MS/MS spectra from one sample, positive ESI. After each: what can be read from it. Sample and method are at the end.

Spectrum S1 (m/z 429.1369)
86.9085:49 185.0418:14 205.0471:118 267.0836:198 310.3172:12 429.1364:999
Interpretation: Likely formula C17H26O11 ([M+Na]+, ion C17H26NaO11+). tR 0.3 min.
Assigned peaks: 185.0418 C6H10NaO5+ | 205.0471 C9H10NaO4+ | 267.0836 C11H16NaO6+ (loss of C6H10O5) | 429.1364 C17H26NaO11+ precursor
Ranked candidates for C17H26O11 [M+Na]+: COc1cc(C(O)C(O)CO)cc(OC)c1OC1OC(CO)C(O)C(O)C1O, p=0.48 | none of these, p=0.52

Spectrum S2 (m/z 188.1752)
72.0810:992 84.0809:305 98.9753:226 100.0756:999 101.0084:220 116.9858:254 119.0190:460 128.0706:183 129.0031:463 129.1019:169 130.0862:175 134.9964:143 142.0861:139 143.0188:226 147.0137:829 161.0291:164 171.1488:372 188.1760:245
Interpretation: Likely formula C9H21N3O ([M+H]+, ion C9H22N3O+). tR 0.3 min.

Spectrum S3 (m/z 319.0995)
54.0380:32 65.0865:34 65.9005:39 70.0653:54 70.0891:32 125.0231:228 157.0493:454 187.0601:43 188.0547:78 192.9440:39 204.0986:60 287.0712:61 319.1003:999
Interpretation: Fragments with one fitting formula: 157.0493 C7H9O4+, 125.0231 C6H5O3+, 70.0653 C4H8N+. tR 0.4 min.

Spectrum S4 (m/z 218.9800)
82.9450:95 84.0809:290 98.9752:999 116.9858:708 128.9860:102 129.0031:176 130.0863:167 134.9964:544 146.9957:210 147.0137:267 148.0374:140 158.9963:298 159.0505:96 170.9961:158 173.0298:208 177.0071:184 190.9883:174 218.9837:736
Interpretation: No annotation. tR 0.2 min.

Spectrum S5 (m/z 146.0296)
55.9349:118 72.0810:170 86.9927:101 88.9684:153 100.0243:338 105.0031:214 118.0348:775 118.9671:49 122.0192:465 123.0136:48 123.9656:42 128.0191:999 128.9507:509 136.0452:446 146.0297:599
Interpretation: Likely magnesium adduct ion: MgC3H8NO4+. tR 0.2 min.

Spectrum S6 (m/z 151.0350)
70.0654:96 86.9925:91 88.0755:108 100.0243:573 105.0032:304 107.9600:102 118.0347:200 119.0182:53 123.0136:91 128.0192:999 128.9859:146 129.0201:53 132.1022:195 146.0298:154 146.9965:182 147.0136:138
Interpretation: Likely magnesium adduct ion: MgC5H7N2O2+. This scan alone may not settle the call. tR 0.2 min.

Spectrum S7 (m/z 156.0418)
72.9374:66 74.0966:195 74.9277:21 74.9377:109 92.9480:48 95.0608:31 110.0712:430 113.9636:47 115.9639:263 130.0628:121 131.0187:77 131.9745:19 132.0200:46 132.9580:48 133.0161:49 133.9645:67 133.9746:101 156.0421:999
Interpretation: Likely inorganic or metal-containing ion. This scan alone may not settle the call. tR 0.2 min.

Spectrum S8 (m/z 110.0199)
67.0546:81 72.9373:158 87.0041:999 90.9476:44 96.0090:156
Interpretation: Likely magnesium adduct ion: MgC2H4N3O+. tR 0.1 min.

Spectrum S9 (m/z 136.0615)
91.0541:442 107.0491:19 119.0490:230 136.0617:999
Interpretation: The ion is C5H6N5+. tR 0.3 min.

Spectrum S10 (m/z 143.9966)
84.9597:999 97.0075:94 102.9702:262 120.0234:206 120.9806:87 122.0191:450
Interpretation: Likely inorganic or metal-containing ion. This scan alone may not settle the call. tR 0.1 min.

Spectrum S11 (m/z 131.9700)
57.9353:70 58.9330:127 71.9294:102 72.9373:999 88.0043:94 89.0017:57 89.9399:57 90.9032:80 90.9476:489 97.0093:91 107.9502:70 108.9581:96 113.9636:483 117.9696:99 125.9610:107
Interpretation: Likely inorganic or metal-containing ion. tR 0.2 min.

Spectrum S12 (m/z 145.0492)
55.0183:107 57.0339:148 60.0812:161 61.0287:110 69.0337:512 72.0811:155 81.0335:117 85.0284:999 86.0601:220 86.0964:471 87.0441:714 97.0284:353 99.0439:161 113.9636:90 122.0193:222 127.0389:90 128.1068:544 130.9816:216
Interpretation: Neutral losses: CH2O2 to 99.0439, C2H4O2 to 85.0284, CH2O2 + H2O to 81.0335. Fragments with one fitting formula: 127.0389 C6H7O3+, 99.0439 C5H7O2+, 97.0284 C5H5O2+, 87.0441 C4H7O2+, 85.0284 C4H5O2+, 81.0335 C5H5O+, 69.0337 C4H5O+, 61.0287 C2H5O2+, 57.0339 C3H5O+, 55.0183 C3H3O+. tR 0.3 min.

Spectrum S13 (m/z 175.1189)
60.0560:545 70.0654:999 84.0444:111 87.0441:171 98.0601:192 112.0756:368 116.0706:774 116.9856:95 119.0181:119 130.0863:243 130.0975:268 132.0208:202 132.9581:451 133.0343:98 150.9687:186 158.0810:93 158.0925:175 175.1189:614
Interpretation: [M+H]+ of C6H14N4O2; best candidate, uncertain: Arginine, NC(N)=NCCCC(N)C(=O)O. tR 0.3 min.
Assigned peaks: 70.0654 C4H8N+ (loss of C2H7N3O2) | 84.0444 C4H6NO+ (loss of C2H9N3O) | 87.0441 C4H7O2+ (loss of C2H8N4) | 98.0601 C5H8NO+ (loss of CH7N3O) | 116.0706 C5H10NO2+ (loss of CH5N3) | 130.0975 C5H12N3O+ (loss of CH3NO) | 158.0925 C6H12N3O2+ (loss of NH3) | 175.1189 C6H15N4O2+ precursor
Ranked candidates for C6H14N4O2 [M+H]+: Arginine, NC(N)=NCCCC(N)C(=O)O, p=0.53 | none of these, p=0.47

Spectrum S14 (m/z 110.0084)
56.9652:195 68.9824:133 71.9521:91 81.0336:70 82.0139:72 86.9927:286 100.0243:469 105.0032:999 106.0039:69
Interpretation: Likely magnesium adduct ion: MgC3H4NO2+. tR 0.2 min.

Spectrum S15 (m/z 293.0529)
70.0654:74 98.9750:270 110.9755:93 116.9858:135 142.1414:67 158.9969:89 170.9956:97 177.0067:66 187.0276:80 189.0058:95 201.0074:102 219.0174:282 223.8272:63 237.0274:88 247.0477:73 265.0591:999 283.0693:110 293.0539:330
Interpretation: Likely calcium adduct ion: CaC9H17O8+. tR 0.4 min.

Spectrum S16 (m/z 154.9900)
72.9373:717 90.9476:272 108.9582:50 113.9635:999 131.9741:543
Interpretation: Likely inorganic or metal-containing ion. tR 0.1 min.

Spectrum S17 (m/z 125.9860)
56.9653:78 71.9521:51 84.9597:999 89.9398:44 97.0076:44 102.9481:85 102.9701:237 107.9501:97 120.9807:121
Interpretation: Likely inorganic or metal-containing ion. tR 0.1 min.

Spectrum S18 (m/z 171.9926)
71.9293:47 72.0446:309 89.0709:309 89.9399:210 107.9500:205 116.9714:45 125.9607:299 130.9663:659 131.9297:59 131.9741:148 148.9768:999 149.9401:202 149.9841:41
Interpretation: Likely inorganic or metal-containing ion. tR 0.1 min.

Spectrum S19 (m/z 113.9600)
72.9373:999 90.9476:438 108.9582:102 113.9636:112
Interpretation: Likely inorganic or metal-containing ion. tR 0.2 min.

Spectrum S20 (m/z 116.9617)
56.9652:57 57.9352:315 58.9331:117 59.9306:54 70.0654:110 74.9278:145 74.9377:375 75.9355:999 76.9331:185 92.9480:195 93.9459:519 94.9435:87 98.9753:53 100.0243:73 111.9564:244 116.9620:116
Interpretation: Likely inorganic or metal-containing ion. tR 0.2 min.

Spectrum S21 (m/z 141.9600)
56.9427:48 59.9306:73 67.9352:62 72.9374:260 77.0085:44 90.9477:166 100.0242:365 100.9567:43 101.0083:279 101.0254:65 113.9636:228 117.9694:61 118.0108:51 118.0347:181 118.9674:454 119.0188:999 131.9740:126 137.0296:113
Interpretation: Likely inorganic or metal-containing ion. This scan alone may not settle the call. tR 0.2 min.

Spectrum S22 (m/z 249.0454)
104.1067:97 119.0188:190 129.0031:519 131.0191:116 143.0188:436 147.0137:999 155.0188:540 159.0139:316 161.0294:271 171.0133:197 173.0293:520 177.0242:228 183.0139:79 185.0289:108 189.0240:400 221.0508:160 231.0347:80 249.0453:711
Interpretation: Neutral losses: CO to 221.0508, C2H4O2 to 189.0240, CH2O2 + H2O to 185.0289. tR 0.3 min.

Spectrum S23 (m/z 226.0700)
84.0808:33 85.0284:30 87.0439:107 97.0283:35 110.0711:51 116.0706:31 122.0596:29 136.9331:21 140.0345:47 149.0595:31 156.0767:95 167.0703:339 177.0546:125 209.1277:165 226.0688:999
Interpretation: Neutral losses: C5H7NO3 to 97.0283. Fragments with one fitting formula: 167.0703 C9H11O3+, 156.0767 C6H10N3O2+, 140.0345 C6H6NO3+, 122.0596 C7H8NO+, 116.0706 C5H10NO2+, 110.0711 C5H8N3+, 97.0283 C5H5O2+, 87.0439 C4H7O2+, 85.0284 C4H5O2+, 84.0808 C5H10N+. tR 0.4 min.

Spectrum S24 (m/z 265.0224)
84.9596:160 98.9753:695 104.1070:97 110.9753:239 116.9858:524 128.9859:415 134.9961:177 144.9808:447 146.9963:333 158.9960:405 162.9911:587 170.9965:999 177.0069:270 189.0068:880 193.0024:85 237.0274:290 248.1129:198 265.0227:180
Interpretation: Likely calcium adduct ion: CaC7H13O8+. tR 0.3 min.

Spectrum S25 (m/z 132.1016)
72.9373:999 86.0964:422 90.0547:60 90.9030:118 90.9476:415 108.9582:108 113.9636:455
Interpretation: Likely formula C6H13NO2 ([M+H]+, ion C6H14NO2+). Much of the strong signal is not assigned to this ion. tR 0.4 min.

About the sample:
Sample origin: Homo sapiens
Mass spectrometer: Q Exactive
Study design: Human stool metabolomics from healthy adults sampled at baseline and during sleep restriction or sleep loss. Samples were collected at two visits, with repeated injections of each sample. Blanks, wash runs and a standard mix serve as controls.
Preparation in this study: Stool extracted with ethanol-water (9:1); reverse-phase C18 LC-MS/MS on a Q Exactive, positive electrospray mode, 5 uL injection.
Treatment: sleep restriction/sleep loss
Time: visit 1
Method: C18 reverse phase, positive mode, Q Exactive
Material: stool
Extract: ethanol-water (9:1)
Data set: ONR Primary - Stool
Repository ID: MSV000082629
